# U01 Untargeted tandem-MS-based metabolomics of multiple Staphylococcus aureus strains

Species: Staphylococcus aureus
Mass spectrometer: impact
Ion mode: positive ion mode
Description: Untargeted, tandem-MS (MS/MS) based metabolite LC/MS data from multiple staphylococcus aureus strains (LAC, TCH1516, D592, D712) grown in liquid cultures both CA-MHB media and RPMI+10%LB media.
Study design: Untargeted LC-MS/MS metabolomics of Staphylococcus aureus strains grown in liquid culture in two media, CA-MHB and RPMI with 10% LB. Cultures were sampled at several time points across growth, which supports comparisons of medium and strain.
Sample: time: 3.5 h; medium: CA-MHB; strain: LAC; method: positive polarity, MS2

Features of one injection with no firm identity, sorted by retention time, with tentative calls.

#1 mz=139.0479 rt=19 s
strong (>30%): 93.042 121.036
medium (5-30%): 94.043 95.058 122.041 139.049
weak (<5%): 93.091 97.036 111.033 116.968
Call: Neutral losses: CO2 to 95.058, CH2O2 to 93.042. Formula candidates: C4H8N2NaO2+ (score 0.18, explains 61%).

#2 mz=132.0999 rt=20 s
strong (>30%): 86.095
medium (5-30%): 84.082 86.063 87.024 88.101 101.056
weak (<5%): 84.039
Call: Neutral losses: CH5N to 101.056, CH2O2 to 86.095. Fragments with one fitting formula: 86.095 C5H12N+.

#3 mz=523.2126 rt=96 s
strong (>30%): 184.067 185.054 [C7H9N2O4+] 212.066 [C8H10N3O4+] 226.082 230.076 [C8H12N3O5+] 244.166 247.101 248.086 [C8H14N3O6+] 276.133 [C14H18N3O3+] 277.117 328.135 341.220 425.138 [C16H21N6O8+ (C6H10O lost)]
medium (5-30%): 341.110
Call: Likely formula C22H30N6O9 ([M+H]+, ion C22H31N6O9+).
Chance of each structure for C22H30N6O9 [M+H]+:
NC(=O)CCC(NC(=O)C(CC(=O)O)NC(=O)C(N)CC(N)=O)C(=O)NC(Cc1ccccc1)C(=O)O (in silico), p=0.20
none of these, p=0.80

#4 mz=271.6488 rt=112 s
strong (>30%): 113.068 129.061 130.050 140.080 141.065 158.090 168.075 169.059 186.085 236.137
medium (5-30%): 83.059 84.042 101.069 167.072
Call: No annotation.

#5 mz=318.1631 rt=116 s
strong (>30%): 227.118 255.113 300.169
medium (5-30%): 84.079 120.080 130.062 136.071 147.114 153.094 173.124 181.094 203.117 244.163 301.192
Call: Best ion formula, uncertain: C13H24N3O6+. A better scan would help confirm this. Much of the strong signal is not assigned to this ion.

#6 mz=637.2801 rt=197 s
strong (>30%): 185.089 217.078 341.178 350.167
medium (5-30%): 157.094 217.127 [C8H17N4O3+] 244.125 [C5H18N5O6+] 245.122 [C9H17N4O4+] 253.116 288.116 312.115 342.166 351.171 421.204
Call: Likely formula C28H40N6O11 ([M+H]+, ion C28H41N6O11+). A better scan would help confirm this.

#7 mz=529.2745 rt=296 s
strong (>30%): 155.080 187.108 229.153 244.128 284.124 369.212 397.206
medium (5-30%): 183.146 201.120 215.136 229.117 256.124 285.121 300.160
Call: No confident match or formula.

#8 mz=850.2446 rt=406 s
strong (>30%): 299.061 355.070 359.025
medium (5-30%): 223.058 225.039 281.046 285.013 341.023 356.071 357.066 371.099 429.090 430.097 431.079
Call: Likely siloxane background ion.
